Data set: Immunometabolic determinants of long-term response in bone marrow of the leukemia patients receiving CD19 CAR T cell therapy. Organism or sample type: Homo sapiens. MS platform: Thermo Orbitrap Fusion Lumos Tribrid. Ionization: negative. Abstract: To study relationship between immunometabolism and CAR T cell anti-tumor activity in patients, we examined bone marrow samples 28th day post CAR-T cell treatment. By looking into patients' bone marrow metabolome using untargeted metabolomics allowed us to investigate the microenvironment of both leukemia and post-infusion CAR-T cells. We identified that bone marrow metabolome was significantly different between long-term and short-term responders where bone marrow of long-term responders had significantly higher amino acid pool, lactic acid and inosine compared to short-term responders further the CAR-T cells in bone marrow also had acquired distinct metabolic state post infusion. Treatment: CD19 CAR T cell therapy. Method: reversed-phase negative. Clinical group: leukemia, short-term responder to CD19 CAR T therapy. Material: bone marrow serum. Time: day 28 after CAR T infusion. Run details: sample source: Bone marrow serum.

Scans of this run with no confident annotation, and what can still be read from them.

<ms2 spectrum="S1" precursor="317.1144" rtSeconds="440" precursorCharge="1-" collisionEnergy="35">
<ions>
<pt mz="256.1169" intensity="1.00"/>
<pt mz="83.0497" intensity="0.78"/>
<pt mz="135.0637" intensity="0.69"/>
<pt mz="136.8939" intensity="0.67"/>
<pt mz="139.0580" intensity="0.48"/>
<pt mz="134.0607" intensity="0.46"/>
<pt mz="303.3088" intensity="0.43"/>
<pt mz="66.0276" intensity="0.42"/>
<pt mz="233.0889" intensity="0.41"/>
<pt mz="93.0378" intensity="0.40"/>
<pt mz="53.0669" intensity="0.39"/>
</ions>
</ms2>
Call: Composition C16H17N2O5-; not identified further. This scan alone may not settle the call. Much of the strong signal is not assigned to this ion.

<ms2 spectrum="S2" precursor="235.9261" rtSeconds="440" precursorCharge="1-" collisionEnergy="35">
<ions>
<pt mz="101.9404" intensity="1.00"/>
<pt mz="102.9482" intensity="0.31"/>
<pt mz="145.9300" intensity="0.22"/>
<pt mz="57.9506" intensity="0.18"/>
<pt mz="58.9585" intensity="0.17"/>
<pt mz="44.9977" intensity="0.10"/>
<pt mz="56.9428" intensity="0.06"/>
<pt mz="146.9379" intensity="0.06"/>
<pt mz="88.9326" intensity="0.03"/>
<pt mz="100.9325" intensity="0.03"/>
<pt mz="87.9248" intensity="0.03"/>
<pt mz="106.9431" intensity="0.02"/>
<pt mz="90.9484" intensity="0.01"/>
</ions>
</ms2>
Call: Likely inorganic or metal-containing ion.

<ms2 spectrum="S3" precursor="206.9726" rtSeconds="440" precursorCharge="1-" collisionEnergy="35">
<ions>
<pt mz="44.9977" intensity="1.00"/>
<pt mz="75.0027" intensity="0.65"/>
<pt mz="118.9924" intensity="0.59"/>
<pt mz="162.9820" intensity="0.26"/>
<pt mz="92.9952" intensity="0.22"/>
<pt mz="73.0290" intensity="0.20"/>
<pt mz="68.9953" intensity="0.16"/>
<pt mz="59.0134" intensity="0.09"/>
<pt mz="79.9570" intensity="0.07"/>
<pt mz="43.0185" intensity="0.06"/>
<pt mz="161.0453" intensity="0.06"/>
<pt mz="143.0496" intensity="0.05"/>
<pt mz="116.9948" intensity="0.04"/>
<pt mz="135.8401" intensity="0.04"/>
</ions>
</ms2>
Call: Losses from the precursor: CO2 to 162.9820.

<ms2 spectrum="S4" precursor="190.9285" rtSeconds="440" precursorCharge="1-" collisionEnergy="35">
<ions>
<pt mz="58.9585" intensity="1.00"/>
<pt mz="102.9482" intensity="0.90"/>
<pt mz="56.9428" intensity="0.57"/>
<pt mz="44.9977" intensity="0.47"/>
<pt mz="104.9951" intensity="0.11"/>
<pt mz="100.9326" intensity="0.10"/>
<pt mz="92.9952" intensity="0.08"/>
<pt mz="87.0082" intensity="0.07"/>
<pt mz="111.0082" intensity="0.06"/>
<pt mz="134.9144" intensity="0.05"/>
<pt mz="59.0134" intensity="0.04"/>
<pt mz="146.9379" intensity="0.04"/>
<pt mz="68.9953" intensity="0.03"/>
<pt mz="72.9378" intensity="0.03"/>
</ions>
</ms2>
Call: Likely inorganic or metal-containing ion.

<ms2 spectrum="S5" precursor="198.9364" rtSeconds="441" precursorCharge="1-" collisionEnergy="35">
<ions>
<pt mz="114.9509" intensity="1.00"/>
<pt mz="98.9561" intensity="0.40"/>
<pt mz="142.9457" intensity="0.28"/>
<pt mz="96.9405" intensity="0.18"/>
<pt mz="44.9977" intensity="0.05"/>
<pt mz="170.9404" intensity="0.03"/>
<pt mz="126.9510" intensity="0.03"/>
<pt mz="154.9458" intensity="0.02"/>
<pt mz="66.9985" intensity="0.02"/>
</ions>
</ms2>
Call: Likely inorganic or metal-containing ion.

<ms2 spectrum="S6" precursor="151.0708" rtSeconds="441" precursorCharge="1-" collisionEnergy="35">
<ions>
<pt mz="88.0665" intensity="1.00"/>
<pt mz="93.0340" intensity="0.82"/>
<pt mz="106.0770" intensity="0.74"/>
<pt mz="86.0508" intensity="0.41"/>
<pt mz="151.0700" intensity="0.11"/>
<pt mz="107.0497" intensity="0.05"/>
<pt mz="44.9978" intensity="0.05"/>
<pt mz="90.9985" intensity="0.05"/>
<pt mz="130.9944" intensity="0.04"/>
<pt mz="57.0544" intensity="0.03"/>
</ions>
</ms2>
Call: No confident match or formula.

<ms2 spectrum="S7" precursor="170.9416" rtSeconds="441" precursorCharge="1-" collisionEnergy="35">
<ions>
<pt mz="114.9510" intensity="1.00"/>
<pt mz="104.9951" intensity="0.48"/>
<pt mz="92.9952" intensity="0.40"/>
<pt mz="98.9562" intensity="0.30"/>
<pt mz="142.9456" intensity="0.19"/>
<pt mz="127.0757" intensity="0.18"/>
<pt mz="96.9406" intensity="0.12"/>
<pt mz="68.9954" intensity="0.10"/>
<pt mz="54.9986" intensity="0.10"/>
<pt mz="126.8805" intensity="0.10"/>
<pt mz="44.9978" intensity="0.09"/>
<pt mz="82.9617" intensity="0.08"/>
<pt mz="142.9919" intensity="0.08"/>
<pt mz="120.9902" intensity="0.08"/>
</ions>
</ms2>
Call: No annotation. The spectrum may be mixed.

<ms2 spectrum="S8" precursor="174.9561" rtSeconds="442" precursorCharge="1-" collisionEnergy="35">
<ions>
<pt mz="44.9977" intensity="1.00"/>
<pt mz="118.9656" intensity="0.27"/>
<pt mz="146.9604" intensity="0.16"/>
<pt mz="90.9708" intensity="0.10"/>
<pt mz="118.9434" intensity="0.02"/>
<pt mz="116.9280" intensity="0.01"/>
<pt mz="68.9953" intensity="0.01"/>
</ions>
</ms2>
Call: Likely inorganic or metal-containing ion.

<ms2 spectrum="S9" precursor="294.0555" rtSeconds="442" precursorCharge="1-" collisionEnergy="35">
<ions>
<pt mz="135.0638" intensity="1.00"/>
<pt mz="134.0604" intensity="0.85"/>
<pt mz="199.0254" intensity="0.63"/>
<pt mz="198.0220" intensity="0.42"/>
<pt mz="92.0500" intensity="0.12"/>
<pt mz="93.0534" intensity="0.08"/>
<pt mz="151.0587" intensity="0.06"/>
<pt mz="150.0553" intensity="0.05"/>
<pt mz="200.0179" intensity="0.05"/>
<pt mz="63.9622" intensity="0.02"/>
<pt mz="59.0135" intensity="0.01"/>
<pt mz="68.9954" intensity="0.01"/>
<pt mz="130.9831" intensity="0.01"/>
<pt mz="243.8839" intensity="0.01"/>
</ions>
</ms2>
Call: Composition C12H12N3O4S-; not identified further.

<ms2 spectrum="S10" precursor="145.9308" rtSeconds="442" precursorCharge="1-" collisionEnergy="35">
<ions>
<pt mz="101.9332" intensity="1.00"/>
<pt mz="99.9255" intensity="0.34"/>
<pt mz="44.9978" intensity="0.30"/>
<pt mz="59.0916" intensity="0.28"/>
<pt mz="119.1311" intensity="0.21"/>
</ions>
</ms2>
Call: Likely inorganic or metal-containing ion. This scan alone may not settle the call.

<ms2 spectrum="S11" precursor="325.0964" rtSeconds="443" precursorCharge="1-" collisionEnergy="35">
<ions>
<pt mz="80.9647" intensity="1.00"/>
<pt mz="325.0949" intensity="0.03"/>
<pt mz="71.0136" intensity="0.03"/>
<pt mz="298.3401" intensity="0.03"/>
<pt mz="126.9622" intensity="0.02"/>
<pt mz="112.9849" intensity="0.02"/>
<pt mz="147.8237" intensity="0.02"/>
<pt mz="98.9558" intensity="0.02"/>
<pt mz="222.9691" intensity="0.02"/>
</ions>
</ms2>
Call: Best ion formula, uncertain: C12H21O8S-.
Assigned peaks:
  80.9647 HO3S-
  325.0949 precursor

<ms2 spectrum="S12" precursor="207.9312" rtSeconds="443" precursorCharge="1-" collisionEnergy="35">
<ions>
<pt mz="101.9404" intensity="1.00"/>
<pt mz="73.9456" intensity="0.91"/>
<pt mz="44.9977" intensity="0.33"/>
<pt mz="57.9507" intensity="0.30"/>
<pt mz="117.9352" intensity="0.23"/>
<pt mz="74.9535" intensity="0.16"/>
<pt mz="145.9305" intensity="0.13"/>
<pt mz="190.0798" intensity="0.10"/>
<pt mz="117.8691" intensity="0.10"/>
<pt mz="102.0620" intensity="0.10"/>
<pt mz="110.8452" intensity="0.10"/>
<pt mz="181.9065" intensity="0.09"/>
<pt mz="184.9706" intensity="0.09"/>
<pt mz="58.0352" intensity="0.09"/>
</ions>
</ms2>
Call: Likely inorganic or metal-containing ion.

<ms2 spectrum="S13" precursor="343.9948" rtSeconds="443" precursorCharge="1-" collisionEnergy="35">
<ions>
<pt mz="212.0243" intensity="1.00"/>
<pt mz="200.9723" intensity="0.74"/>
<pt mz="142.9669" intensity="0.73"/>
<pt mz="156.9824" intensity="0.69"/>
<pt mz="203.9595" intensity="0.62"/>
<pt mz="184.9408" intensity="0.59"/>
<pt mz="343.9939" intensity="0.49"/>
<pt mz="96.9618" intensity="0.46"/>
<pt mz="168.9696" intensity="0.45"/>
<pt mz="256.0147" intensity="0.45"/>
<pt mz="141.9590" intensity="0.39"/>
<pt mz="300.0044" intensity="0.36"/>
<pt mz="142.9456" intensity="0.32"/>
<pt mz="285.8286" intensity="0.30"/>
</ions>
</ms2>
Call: Likely inorganic or metal-containing ion.

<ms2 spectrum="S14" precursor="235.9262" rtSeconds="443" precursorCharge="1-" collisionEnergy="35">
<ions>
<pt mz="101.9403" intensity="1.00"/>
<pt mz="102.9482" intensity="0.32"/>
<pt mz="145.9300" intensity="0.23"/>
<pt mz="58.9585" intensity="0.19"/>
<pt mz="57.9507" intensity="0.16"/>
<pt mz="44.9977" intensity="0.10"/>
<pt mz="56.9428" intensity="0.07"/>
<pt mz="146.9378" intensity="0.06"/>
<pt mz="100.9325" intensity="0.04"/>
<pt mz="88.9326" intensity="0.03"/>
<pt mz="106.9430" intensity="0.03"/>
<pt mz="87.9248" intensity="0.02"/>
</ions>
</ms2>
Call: Likely inorganic or metal-containing ion.

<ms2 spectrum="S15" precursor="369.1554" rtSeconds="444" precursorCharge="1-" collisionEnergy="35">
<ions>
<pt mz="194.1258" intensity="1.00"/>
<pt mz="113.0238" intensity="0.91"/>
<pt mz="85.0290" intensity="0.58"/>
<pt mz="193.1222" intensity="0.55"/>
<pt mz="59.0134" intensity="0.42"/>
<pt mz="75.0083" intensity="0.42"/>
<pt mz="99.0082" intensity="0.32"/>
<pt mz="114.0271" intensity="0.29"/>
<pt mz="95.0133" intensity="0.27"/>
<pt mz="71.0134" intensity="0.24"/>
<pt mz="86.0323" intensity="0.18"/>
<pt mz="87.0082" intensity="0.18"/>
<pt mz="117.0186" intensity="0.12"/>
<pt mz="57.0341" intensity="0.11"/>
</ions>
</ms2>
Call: Ion C18H25O8-, likely [M-H]- of C18H26O8; structure open.
Assigned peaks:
  57.0341 C3H5O-
  59.0134 C2H3O2-
  71.0134 C3H3O2-
  75.0083 C2H3O3-
  85.0290 C4H5O2-
  87.0082 C3H3O3-
  95.0133 C5H3O2-
  99.0082 C4H3O3-
  113.0238 C5H5O3-
  117.0186 C4H5O4-
  193.1222 C12H17O2- loss of C6H8O6

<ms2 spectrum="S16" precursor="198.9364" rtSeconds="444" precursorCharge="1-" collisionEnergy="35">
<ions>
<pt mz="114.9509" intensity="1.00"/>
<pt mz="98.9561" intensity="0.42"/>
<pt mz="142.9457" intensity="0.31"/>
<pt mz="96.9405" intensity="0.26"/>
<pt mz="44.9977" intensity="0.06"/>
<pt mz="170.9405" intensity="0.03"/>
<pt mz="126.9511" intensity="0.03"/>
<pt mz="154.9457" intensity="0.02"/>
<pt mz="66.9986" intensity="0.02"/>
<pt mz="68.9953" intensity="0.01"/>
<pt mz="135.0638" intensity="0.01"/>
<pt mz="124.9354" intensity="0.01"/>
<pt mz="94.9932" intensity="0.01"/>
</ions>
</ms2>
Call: Likely inorganic or metal-containing ion.

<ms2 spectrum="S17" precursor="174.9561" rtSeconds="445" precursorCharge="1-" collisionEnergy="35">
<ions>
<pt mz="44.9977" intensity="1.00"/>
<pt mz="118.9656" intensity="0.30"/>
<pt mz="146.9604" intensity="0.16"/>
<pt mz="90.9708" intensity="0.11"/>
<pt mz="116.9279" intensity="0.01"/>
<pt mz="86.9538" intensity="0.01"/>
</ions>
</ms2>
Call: Likely inorganic or metal-containing ion.

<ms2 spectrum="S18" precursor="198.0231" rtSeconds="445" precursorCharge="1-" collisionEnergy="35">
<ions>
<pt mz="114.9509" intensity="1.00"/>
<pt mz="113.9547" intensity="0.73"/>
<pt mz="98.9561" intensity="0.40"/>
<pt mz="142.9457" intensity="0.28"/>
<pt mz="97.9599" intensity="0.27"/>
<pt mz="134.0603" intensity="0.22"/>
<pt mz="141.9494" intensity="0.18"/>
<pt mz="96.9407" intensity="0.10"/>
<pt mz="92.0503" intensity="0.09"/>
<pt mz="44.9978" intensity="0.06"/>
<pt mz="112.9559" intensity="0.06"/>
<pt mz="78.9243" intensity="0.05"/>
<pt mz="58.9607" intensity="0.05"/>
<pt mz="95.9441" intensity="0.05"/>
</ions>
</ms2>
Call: Likely inorganic or metal-containing ion. This scan alone may not settle the call.

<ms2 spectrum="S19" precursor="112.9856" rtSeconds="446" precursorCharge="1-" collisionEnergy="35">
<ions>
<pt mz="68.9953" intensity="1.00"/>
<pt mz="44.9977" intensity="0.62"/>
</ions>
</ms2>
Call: [M-H]- of C2HF3O2, probably Trifluoroacetic acid, O=C(O)C(F)(F)F.
Structure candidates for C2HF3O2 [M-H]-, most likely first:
  Trifluoroacetic acid, O=C(O)C(F)(F)F (0.81)
  none of these (0.19)
Assigned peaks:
  68.9953 CF3- loss of CO2

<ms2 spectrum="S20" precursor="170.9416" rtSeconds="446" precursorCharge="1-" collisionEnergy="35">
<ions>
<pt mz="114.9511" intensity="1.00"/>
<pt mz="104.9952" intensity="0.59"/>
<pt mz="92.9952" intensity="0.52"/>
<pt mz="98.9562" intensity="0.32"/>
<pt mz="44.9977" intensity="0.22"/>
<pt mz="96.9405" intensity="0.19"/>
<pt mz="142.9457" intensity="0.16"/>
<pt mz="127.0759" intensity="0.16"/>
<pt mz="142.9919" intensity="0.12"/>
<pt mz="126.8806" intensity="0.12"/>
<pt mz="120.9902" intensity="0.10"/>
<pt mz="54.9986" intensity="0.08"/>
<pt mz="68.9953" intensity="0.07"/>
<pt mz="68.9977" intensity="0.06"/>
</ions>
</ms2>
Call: Not annotated. The spectrum may be mixed.

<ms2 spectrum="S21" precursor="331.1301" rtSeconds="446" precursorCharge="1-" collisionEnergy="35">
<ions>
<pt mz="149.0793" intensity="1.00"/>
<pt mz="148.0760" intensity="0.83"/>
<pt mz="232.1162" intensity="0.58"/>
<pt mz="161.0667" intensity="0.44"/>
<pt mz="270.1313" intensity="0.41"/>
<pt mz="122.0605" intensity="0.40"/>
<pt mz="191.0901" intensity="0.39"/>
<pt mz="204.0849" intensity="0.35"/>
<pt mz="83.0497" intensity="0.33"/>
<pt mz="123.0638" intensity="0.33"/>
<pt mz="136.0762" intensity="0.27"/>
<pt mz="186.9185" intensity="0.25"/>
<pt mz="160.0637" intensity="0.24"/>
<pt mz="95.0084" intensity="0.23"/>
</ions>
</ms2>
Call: Best ion formula, uncertain: C17H19N2O5-. This scan alone may not settle the call. Much of the strong signal is not assigned to this ion.

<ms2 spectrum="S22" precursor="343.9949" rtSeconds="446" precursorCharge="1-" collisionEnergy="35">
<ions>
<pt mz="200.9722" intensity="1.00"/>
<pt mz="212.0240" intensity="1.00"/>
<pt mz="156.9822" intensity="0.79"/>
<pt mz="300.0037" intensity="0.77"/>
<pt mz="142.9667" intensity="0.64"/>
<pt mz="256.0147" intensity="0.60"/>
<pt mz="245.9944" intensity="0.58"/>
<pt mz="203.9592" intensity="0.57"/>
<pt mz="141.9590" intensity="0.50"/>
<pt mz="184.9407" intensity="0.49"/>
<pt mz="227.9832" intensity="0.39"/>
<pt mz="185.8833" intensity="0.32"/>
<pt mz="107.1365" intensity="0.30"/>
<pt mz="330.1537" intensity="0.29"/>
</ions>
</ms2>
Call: Likely inorganic or metal-containing ion. This scan alone may not settle the call.

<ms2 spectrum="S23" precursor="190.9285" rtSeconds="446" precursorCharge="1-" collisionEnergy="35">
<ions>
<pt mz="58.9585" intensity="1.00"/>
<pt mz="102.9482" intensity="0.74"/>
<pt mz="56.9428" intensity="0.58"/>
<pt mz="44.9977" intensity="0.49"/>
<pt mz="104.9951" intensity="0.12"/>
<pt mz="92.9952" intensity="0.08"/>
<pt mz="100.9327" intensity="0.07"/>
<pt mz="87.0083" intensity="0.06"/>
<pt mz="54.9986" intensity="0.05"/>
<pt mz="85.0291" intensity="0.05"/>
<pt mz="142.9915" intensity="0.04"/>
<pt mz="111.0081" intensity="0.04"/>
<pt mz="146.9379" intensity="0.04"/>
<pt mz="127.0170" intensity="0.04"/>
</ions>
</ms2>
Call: Likely inorganic or metal-containing ion.

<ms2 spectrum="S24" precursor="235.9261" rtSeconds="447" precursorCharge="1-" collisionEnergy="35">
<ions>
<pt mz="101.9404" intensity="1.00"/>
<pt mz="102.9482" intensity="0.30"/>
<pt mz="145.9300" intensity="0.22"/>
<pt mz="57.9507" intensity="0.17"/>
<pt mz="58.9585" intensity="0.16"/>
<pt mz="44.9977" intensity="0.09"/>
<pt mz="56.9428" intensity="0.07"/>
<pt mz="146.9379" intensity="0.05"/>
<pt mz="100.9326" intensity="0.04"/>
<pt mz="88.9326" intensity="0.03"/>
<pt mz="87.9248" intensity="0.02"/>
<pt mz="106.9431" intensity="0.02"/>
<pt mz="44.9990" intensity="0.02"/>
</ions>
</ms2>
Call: Likely inorganic or metal-containing ion.

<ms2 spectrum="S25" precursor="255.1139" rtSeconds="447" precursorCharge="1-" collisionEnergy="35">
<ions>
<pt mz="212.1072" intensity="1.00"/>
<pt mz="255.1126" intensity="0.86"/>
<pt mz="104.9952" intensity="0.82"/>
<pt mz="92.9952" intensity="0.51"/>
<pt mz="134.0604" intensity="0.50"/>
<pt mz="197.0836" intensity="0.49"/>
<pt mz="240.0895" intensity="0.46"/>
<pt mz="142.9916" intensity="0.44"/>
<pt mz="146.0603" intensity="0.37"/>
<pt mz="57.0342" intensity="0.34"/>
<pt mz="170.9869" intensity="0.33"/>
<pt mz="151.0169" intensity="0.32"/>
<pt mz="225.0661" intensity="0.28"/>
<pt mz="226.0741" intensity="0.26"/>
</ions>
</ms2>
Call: Best ion formula, uncertain: C15H15N2O2-.
Assigned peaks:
  57.0342 C3H5O- loss of C12H10N2O
  134.0604 C8H8NO- loss of C7H7NO
  146.0603 C9H8NO- loss of C6H7NO
  197.0836 C13H11NO-•
  212.1072 C14H14NO- loss of HNCO
  225.0661 C13H9N2O2- loss of C2H6
  226.0741 C13H10N2O2-•
  240.0895 C14H12N2O2-•
  255.1126 precursor

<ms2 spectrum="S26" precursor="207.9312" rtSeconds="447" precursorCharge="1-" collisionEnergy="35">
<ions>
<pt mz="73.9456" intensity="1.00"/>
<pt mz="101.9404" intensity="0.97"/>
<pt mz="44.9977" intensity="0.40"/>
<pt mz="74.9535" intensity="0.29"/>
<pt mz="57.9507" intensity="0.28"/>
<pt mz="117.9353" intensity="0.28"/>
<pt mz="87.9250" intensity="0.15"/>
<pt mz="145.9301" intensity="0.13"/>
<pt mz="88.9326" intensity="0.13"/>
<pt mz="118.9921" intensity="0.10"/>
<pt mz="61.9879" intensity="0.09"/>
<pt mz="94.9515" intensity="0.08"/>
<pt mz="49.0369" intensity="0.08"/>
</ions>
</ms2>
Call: Likely inorganic or metal-containing ion.

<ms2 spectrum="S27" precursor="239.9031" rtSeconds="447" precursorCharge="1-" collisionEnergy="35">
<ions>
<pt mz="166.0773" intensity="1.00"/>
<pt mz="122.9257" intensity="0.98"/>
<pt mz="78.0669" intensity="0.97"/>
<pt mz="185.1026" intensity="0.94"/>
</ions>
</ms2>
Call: Best ion formula, uncertain: C6HCl3NO3-. This scan alone may not settle the call. Much of the strong signal is not assigned to this ion.

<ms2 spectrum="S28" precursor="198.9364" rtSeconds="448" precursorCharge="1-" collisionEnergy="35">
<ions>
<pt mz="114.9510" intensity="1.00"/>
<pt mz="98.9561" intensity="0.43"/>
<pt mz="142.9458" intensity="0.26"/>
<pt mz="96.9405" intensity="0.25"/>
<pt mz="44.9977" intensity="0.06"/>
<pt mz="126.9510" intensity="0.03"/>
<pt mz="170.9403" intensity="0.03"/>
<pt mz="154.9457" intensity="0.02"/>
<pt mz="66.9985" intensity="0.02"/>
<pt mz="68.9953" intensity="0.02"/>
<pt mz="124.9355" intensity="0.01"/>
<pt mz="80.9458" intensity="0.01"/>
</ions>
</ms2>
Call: Likely inorganic or metal-containing ion.

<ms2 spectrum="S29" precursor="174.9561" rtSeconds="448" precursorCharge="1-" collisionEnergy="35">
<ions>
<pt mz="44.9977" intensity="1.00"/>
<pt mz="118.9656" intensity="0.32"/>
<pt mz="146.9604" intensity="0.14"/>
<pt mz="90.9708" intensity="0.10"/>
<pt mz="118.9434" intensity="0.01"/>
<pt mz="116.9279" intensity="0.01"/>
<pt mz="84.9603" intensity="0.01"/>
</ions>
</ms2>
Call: Likely inorganic or metal-containing ion.
